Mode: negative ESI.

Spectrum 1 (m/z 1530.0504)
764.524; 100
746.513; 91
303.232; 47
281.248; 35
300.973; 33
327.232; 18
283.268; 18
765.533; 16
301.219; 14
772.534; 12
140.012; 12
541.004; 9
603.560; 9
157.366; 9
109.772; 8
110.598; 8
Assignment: Tentative composition C86H151N2O16P2-. This ion alone may not settle the call. Some main peaks are unassigned, so the spectrum may be mixed. It comes off at 8.6 min. CE 28.

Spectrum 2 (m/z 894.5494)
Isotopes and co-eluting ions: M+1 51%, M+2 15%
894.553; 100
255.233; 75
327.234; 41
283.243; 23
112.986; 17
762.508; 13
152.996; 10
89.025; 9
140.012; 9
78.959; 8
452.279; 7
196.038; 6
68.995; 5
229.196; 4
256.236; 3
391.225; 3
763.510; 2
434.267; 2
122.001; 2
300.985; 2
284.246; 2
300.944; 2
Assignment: Precursor loses C5H8O4 to 762.508. Small ions: 89.025 C3H5O3-. It comes off at 8.4 min. CE 28.

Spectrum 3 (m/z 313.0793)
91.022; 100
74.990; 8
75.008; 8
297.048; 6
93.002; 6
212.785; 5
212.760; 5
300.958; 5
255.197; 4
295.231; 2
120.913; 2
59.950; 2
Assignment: Tentative formulas, best first: C11H21O6S2- (score 0.10, explains 44%). It comes off at 9.7 min. CE 28.

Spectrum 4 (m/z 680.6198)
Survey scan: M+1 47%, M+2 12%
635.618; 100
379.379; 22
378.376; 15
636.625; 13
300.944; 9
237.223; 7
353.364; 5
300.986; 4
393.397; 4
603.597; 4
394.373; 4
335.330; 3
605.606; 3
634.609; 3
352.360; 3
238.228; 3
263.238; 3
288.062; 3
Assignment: Composition C42H82NO5-; not identified further. A better scan would help confirm this. It comes off at 9.5 min. CE 28.

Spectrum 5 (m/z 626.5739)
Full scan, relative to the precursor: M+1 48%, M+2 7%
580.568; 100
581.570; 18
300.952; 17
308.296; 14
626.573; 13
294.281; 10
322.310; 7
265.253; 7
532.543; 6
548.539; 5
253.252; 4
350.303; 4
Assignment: Tentative formulas, best first: C38H76NO5- (score 0.91, explains 50%). If C38H76NO5-: main product ions: 580.568 C37H74NO3-, 308.296 C20H38NO-, 294.281 C19H36NO-, 265.253 C18H33O-. Precursor loses CH2O2 to 580.568. It comes off at 9.2 min. CE 28.

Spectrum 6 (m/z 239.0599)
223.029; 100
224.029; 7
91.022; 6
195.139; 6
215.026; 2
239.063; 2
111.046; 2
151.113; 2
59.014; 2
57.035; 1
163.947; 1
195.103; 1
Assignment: Tentative formulas, best first: C8H15O6S- (score 0.84, explains 62%); C11H12ClN2O2- (score 0.13, explains 52%). Top candidate: [M-H]- of C8H16O6S. If C8H15O6S-: fragments: 223.029 C7H11O6S-, 91.022 C3H7OS-. It comes off at 9.7 min. CE 28.

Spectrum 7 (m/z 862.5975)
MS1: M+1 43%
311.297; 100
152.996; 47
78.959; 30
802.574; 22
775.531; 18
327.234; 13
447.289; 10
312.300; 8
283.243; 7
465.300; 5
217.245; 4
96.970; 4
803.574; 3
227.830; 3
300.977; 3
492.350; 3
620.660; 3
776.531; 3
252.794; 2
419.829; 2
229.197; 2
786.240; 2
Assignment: Tentative composition C49H85NO9P-. Likely class: Glycerophospholipids. Estimated probability 0.77. It comes off at 8.7 min. CE 28.
Peaks:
78.959 O3P-
152.996 C3H6O5P-
283.243 C21H31-
311.297 C20H39O2-
327.234 C22H31O2-
447.289 C23H44O6P-
775.531 C45H76O8P- (C4H9NO lost)
802.574 C47H81NO7P- (C2H4O2 lost)

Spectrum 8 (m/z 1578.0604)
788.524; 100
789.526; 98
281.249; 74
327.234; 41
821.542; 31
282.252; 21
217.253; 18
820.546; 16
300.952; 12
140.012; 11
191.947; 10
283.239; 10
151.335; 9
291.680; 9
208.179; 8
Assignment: Composition C90H151N2O16P2-; not identified further. This ion alone may not settle the call. Some main peaks are unassigned, so the spectrum may be mixed. It comes off at 8.5 min. CE 28.

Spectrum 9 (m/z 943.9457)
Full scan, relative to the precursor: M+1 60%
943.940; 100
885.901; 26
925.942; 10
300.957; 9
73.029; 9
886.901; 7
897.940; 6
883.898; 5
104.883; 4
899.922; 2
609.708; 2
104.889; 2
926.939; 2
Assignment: Precursor loses CH2O2 to 897.940. Small ions: 73.029 C3H5O2-. It comes off at 9.8 min. CE 28.

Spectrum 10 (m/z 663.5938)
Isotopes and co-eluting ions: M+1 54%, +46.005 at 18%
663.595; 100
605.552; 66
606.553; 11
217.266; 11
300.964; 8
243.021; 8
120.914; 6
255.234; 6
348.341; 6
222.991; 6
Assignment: Tentative formulas, best first: C42H79O5- (score 0.80, explains 43%). If C42H79O5-: main product ions: 605.552 C39H73O4-, 255.234 C16H31O2-. It comes off at 8.3 min. CE 28.

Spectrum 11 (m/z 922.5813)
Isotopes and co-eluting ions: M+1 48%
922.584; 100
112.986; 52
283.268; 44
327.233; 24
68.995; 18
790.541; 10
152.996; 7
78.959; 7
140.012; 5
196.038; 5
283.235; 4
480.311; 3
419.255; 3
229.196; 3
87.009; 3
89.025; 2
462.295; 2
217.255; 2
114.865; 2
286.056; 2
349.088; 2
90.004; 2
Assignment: Tentative composition C48H86NNaO12P-. This ion alone may not settle the call. Estimated probability 0.84. It comes off at 8.7 min. CE 28.
Peaks:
68.995 CH2NaO2-
78.959 O3P-
87.009 C3H3O3-
89.025 C3H5O3-
112.986 C2H2NaO4-
229.196 C17H25-
327.233 C22H31O2-
419.255 C19H41NaO6P-
922.584 precursor

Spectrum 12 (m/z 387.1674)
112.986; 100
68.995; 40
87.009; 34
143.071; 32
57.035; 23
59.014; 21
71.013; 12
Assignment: Small ions: 143.071 C7H11O3-, 87.009 C3H3O3-, 71.013 C3H3O2-, 59.014 C2H3O2-, 57.035 C3H5O-. The spectrum may be mixed. It comes off at 12.1 min. CE 28.

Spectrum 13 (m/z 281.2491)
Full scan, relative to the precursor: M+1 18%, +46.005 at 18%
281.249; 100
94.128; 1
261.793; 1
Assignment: Composition C18H33O2-; not identified further. A better scan would help confirm this. It comes off at 9.4 min. CE 28.

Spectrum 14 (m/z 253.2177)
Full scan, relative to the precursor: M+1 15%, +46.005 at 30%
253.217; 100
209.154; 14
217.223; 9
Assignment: Composition C16H29O2-; not identified further. A better scan would help confirm this. It comes off at 10.4 min. CE 28.

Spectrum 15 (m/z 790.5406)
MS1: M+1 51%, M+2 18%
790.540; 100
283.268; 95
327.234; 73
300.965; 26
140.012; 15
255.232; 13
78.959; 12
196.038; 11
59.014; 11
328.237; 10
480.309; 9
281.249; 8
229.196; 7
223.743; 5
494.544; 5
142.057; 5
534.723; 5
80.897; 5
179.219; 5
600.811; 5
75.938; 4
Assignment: Composition C45H77NO8P-; not identified further. It comes off at 11.6 min. CE 28.

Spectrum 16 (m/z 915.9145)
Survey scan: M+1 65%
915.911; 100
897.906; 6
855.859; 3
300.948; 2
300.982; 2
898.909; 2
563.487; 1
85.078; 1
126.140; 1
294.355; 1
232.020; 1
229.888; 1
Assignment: Precursor loses H2O to 897.906. Small ions: 85.078 C4H9N2-. It comes off at 9.8 min. CE 28.

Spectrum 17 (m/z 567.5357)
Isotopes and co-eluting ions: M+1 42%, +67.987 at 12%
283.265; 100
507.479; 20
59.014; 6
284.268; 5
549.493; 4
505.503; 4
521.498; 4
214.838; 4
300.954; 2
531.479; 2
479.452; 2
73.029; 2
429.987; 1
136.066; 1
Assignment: The ion at 283.265 would be the monomer if this is a proton-bound dimer. Tentative formulas, best first: C36H71O4- (score 0.88, explains 48%). Top candidate: [M-H]- of C36H72O4. If C36H71O4-: main product ions: 507.479 C33H63O3-, 283.265 C18H35O2-, 59.014 C2H3O2-. It comes off at 7.7 min. CE 28.

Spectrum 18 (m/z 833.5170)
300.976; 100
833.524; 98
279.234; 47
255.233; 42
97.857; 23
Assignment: Tentatively the lipid PI 34:2 (C43H79O13P, [M-H]-). Estimated probability 0.67. It comes off at 8.4 min. CE 28.
Peaks:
255.233 C16H31O2-
279.234 C18H31O2-
300.976 C10H6O9P-
833.524 precursor

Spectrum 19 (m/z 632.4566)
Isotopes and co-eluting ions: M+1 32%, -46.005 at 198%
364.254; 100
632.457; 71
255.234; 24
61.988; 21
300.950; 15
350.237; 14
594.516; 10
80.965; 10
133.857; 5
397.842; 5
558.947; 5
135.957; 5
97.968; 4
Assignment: Tentative composition C34H66NO7S-. Likely class: Fatty Acyls. This ion alone may not settle the call. Estimated probability 0.82. It comes off at 7.7 min. CE 28.
Peaks:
80.965 HO3S-
255.234 C16H31O2-
350.237 C17H36NO4S-
364.254 C18H38NO4S-
632.457 precursor

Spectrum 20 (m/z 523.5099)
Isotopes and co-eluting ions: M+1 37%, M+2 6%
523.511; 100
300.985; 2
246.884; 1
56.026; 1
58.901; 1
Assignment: Tentative composition C34H67O3-. It comes off at 8.1 min. CE 28.

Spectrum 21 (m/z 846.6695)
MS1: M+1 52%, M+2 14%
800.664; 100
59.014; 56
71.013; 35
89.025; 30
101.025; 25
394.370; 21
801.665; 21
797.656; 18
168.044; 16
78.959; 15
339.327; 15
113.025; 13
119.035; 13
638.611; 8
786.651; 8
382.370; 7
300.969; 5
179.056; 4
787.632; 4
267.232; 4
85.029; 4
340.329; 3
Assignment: Tentative composition C47H92NO11-. Likely class: Fatty Acyls. Estimated probability 0.89. It comes off at 9.1 min. CE 28.
Peaks:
59.014 C2H3O2-
71.013 C3H3O2-
89.025 C3H5O3-
101.025 C4H5O3-
113.025 C5H5O3-
119.035 C4H7O4-
168.044 C8H8O4-•
179.056 C6H11O6-
339.327 C22H43O2-
382.370 C24H48NO2-
394.370 C25H48NO2-
638.611 C40H80NO4-
786.651 C45H88NO9- (C2H4O2 lost)
787.632 C45H87O10- (C2H5NO lost)
800.664 C46H90NO9- (CH2O2 lost)

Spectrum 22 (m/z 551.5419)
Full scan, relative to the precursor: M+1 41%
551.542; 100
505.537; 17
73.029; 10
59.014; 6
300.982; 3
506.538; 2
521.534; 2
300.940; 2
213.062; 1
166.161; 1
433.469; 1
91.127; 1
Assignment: Precursor loses CH2O2 to 505.537. Small ions: 59.014 C2H3O2-. It comes off at 9.1 min. CE 28.

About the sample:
Organism: Mus musculus
MS platform: Thermo Q Exactive HF hybrid Orbitrap
Run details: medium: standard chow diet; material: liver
Project: Untargeted lipidomics of WT and Cyp2c44(-/-) mice liver.
